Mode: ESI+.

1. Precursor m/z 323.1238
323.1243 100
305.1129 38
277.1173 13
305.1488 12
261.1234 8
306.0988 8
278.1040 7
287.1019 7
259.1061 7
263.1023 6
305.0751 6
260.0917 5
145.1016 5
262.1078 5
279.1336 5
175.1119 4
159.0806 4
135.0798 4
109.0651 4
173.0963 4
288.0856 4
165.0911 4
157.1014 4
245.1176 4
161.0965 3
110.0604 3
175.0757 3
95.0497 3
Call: Ion formula C15H19N2O6+; adduct and structure open. RT 1.6 min.

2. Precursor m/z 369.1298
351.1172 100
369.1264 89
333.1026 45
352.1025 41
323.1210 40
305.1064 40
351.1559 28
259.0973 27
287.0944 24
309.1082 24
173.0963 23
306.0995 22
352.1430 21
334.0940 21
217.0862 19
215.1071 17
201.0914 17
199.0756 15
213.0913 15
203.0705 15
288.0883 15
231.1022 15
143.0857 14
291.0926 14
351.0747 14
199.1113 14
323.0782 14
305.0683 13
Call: Losses from the precursor: H2O + NH3 to 334.0940. By mass alone: 143.0857 C11H11+. RT 1.6 min.

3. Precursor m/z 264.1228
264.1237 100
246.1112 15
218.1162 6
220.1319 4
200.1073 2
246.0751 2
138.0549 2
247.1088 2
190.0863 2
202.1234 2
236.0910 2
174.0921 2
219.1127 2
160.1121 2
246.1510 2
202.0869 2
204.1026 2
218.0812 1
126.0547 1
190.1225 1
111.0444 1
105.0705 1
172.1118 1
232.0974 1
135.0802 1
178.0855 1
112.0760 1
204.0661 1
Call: Ion formula C14H18NO4+; adduct and structure open. RT 1.6 min.

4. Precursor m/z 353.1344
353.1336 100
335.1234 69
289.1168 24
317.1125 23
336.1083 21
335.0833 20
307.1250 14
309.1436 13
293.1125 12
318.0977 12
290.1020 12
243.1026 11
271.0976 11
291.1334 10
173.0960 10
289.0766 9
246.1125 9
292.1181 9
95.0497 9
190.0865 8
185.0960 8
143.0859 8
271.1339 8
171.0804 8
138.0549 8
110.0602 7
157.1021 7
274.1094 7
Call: Ion formula probably C16H21N2O7+. RT 1.7 min.

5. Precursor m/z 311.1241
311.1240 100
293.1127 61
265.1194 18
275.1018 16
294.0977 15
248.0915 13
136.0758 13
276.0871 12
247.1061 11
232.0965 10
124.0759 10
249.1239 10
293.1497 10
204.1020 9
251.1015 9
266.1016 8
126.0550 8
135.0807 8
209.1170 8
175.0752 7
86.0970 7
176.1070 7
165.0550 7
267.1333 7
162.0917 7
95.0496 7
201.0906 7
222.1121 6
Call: C14H19N2O6+; most likely C14H18N2O6 as [M+H]+. No structure assigned. RT 1.5 min.
Peak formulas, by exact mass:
311.1240 C14H19N2O6+ (precursor)
294.0977 C14H16NO6+ (loss of NH3)
276.0871 C14H14NO5+ (loss of H2O + NH3)
265.1194 C13H17N2O4+ (loss of CH2O2)
249.1239 C13H17N2O3+ (loss of CH2O3)
248.0915 C13H14NO4+ (loss of CH5NO2)
232.0965 C13H14NO3+ (loss of CH5NO3)
222.1121 C12H16NO3+ (loss of C2H3NO3)
209.1170 C12H17O3+
204.1020 C12H14NO2+
201.0906 C13H13O2+
176.1070 C11H14NO+
175.0752 C11H11O2+
165.0550 C9H9O3+
162.0917 C10H12NO+
136.0758 C8H10NO+
135.0807 C9H11O+
126.0550 C6H8NO2+
124.0759 C7H10NO+
95.0496 C6H7O+
86.0970 C5H12N+

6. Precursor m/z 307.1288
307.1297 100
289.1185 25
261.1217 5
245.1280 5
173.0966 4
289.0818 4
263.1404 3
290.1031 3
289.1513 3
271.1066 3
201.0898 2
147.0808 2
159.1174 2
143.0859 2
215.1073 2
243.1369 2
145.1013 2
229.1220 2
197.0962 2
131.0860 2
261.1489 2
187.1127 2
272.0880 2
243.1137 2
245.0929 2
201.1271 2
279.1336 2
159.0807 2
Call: Ion formula probably C15H19N2O5+. This scan alone may not settle the call. RT 1.7 min.
Peak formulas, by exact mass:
307.1297 C15H19N2O5+ (precursor)
290.1031 C15H16NO5+ (loss of NH3)
289.1185 C15H17N2O4+ (loss of H2O)
263.1404 C14H19N2O3+ (loss of CO2)
245.0929 C13H13N2O3+ (loss of C2H6O2)
243.1137 C14H15N2O2+ (loss of CH2O2 + H2O)
215.1073 C14H15O2+ (loss of CH4N2O3)
201.1271 C14H17O+
197.0962 C14H13O+
187.1127 C13H15O+
159.1174 C12H15+
159.0807 C11H11O+
147.0808 C10H11O+
143.0859 C11H11+
131.0860 C10H11+

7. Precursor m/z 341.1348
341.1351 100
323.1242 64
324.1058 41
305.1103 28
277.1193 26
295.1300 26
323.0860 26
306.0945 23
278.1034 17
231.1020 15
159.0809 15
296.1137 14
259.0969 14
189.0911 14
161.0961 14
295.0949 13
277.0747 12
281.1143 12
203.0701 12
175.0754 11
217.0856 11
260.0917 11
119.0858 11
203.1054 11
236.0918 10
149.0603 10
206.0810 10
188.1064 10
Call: Ion formula C15H21N2O7+; adduct and structure open. This scan alone may not settle the call. RT 1.6 min.
Peak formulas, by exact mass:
341.1351 C15H21N2O7+ (precursor)
323.1242 C15H19N2O6+ (loss of H2O)
296.1137 C14H18NO6+ (loss of CH3NO)
295.1300 C14H19N2O5+ (loss of CH2O2)
281.1143 C13H17N2O5+ (loss of C2H4O2)
278.1034 C14H16NO5+ (loss of CH5NO2)
277.1193 C14H17N2O4+ (loss of CH2O2 + H2O)
260.0917 C14H14NO4+ (loss of CH7NO3)
236.0918 C12H14NO4+
231.1020 C14H15O3+
217.0856 C13H13O3+
206.0810 C11H12NO3+
203.0701 C12H11O3+
189.0911 C12H13O2+
175.0754 C11H11O2+
161.0961 C11H13O+
159.0809 C11H11O+
149.0603 C9H9O2+
119.0858 C9H11+

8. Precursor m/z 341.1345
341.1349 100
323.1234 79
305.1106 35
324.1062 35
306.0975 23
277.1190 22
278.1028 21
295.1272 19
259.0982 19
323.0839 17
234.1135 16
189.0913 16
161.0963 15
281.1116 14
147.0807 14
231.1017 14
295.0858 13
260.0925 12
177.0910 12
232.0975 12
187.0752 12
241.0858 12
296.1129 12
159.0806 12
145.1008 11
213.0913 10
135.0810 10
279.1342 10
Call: Ion formula C15H21N2O7+; adduct and structure open. RT 1.8 min.
Peak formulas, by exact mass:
341.1349 C15H21N2O7+ (precursor)
306.0975 C15H16NO6+ (loss of H2O + NH3)
296.1129 C14H18NO6+ (loss of CH3NO)
279.1342 C14H19N2O4+ (loss of CH2O3)
278.1028 C14H16NO5+ (loss of CH5NO2)
277.1190 C14H17N2O4+ (loss of CH2O2 + H2O)
260.0925 C14H14NO4+ (loss of CH7NO3)
234.1135 C13H16NO3+
232.0975 C13H14NO3+
231.1017 C14H15O3+
213.0913 C14H13O2+
189.0913 C12H13O2+
187.0752 C12H11O2+
177.0910 C11H13O2+
161.0963 C11H13O+
159.0806 C11H11O+
147.0807 C10H11O+
135.0810 C9H11O+

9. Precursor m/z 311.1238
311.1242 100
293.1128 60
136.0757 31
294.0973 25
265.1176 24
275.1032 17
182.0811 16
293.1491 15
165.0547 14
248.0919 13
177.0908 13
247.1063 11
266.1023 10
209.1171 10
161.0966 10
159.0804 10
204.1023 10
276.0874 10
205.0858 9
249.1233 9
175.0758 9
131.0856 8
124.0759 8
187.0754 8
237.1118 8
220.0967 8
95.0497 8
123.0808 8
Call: Ion formula C14H19N2O6+; adduct and structure open. RT 1.7 min.
Peak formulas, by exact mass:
311.1242 C14H19N2O6+ (precursor)
294.0973 C14H16NO6+ (loss of NH3)
276.0874 C14H14NO5+ (loss of H2O + NH3)
275.1032 C14H15N2O4+ (loss of 2 H2O)
266.1023 C13H16NO5+ (loss of CH3NO)
249.1233 C13H17N2O3+ (loss of CH2O3)
248.0919 C13H14NO4+ (loss of CH5NO2)
220.0967 C12H14NO3+ (loss of C2H5NO3)
209.1171 C12H17O3+
205.0858 C12H13O3+
204.1023 C12H14NO2+
187.0754 C12H11O2+
182.0811 C9H12NO3+
177.0908 C11H13O2+
175.0758 C11H11O2+
165.0547 C9H9O3+
161.0966 C11H13O+
159.0804 C11H11O+
136.0757 C8H10NO+
131.0856 C10H11+
124.0759 C7H10NO+
123.0808 C8H11O+
95.0497 C6H7O+

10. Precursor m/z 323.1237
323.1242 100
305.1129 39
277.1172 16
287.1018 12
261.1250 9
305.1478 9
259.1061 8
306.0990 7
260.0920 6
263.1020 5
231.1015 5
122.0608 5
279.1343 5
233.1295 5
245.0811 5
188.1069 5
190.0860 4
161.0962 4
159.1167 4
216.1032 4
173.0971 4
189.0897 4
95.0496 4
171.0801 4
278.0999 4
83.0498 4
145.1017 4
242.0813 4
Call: Ion formula C15H19N2O6+; adduct and structure open. RT 1.7 min.

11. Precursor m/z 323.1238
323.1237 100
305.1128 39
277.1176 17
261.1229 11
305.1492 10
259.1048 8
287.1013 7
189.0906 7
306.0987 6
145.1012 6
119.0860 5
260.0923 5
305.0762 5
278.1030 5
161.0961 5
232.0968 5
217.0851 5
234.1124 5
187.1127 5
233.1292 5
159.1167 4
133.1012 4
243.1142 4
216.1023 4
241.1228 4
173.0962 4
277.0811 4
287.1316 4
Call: Ion formula C15H19N2O6+; adduct and structure open. RT 1.8 min.

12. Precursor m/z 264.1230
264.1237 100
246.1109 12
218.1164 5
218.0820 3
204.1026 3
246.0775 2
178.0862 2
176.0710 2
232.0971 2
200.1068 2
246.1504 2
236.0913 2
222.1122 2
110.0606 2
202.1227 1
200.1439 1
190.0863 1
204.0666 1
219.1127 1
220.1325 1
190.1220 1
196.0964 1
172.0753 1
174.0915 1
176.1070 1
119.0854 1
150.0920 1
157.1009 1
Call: Ion formula C14H18NO4+; adduct and structure open. RT 1.8 min.

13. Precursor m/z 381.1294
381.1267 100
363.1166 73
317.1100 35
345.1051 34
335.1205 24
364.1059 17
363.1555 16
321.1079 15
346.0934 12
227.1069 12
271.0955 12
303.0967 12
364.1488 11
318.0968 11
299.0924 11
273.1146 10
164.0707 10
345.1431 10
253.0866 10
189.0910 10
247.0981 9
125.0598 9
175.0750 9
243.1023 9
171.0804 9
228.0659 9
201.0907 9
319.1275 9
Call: Losses from the precursor: H2O + NH3 to 346.0934. By mass alone: 171.0804 C12H11O+, 125.0598 C7H9O2+. RT 1.6 min.

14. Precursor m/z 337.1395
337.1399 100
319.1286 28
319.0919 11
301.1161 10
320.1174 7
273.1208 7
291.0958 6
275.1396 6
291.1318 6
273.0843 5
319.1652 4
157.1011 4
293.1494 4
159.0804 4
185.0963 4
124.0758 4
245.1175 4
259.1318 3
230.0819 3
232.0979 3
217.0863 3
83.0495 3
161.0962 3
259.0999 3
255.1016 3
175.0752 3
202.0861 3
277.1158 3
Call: Ion formula probably C16H21N2O6+. RT 1.6 min.

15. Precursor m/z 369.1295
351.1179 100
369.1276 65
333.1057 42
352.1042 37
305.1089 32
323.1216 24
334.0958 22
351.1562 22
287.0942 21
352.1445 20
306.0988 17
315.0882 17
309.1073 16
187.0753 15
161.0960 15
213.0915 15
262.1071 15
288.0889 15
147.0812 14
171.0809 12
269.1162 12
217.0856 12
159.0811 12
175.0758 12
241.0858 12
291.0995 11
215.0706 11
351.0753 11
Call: Losses from the precursor: NH3 to 352.1042. By mass alone: 161.0960 C11H13O+. RT 1.8 min.

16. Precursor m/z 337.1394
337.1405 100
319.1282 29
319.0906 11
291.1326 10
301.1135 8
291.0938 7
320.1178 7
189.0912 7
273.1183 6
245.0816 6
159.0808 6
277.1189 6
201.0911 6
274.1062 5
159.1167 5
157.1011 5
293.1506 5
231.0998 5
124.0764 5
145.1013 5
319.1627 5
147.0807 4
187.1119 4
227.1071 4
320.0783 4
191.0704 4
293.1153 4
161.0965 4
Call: Ion formula probably C16H21N2O6+. RT 1.7 min.

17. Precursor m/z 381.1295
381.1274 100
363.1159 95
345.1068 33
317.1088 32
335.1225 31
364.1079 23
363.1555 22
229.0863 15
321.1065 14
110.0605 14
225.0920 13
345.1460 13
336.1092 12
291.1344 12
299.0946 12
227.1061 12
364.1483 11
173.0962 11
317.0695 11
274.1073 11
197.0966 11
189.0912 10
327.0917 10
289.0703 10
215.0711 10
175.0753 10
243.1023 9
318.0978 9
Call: Losses from the precursor: CH3NO to 336.1092. By mass alone: 110.0605 C6H8NO+. RT 1.7 min.

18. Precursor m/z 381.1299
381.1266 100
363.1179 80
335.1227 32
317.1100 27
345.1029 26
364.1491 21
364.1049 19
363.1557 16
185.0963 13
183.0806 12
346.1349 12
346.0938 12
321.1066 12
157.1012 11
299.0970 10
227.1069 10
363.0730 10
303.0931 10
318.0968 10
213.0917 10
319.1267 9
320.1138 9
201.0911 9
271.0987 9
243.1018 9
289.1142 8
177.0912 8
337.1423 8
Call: Losses from the precursor: NH3 to 364.1049, H2O + NH3 to 346.0938, CO2 to 337.1423. RT 1.5 min.

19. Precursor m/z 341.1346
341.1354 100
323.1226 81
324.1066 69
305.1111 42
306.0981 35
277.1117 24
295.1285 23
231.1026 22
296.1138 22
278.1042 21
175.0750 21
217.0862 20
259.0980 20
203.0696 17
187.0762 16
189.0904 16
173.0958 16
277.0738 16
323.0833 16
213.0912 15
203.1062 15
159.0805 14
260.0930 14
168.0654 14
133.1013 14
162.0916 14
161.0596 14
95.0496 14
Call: Ion formula C15H21N2O7+; adduct and structure open. RT 1.7 min.
Peak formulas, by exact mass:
341.1354 C15H21N2O7+ (precursor)
306.0981 C15H16NO6+ (loss of H2O + NH3)
296.1138 C14H18NO6+ (loss of CH3NO)
260.0930 C14H14NO4+ (loss of CH7NO3)
231.1026 C14H15O3+
217.0862 C13H13O3+
213.0912 C14H13O2+
187.0762 C12H11O2+
175.0750 C11H11O2+
168.0654 C8H10NO3+
162.0916 C10H12NO+
161.0596 C10H9O2+
159.0805 C11H11O+
95.0496 C6H7O+

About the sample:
Source given for the study: environmental samples
Instrument: Q Exactive
Preparation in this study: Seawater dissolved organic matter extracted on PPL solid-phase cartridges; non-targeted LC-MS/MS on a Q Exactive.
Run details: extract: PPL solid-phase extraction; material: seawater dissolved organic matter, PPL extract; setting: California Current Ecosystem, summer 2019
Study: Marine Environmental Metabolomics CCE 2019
